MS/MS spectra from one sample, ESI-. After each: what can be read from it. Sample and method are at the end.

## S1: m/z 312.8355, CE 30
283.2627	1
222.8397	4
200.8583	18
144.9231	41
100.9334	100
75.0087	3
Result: Likely inorganic or metal-containing ion. Estimated probability 0.80. It comes off at 7.2 min.

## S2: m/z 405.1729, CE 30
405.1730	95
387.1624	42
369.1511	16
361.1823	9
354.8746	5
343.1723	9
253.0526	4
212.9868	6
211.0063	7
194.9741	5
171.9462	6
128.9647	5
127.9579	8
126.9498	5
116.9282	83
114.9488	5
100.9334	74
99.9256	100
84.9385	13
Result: Precursor loses H2O to 387.1624, 2 H2O to 369.1511. It comes off at 7.2 min.

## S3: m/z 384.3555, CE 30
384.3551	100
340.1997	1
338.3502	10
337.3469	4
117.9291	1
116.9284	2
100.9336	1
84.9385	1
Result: Precursor loses CH2O2 to 338.3502. The ion is C24H47O3-. What was isolated is the M+1 isotope of that ion. It comes off at 7.1 min.

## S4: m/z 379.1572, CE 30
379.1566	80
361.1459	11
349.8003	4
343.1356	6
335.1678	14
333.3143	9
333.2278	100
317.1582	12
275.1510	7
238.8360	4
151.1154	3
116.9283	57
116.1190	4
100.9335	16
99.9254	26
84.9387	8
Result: Precursor loses H2O to 361.1459, CO2 to 335.1678. It comes off at 7.2 min.

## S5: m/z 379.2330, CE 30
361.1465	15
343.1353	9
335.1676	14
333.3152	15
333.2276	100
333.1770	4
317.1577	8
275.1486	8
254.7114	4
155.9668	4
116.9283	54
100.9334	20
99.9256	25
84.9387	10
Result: Precursor loses CH2O2 to 333.2276. Tentative composition C18H35O8-. This ion alone may not settle the call. It comes off at 7.2 min.

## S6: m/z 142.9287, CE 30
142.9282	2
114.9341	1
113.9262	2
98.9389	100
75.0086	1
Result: Likely inorganic or metal-containing ion. A better scan would help confirm this. Estimated probability 0.77. It comes off at 7.2 min.

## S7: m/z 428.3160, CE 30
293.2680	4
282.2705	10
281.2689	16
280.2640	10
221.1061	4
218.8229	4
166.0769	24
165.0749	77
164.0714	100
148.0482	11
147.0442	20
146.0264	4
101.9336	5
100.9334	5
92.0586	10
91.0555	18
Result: Fragment formulas: 280.2640 C18H34NO-, 164.0714 C9H10NO2-, 147.0442 C9H7O2-, 91.0555 C7H7-. A weak lead: FA 18:1 amide of phenylalanine, C27H43NO3, [M-H]-. Some main peaks are unassigned, so the spectrum may be mixed. It comes off at 7.2 min.

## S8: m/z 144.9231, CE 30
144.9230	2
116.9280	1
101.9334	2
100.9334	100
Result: Likely inorganic or metal-containing ion. A better scan would help confirm this. Estimated probability 0.78. It comes off at 7.2 min.

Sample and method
Organism or sample type: Mus musculus
Acquired on: Thermo Orbitrap Exploris 120
Strain: C57BL/6J
Material: ileal contents
Treatment: sodium fluoride (gavage)
Dose: 12 mg/kg
Extract: 80% methanol-water
Time: 8 weeks
Data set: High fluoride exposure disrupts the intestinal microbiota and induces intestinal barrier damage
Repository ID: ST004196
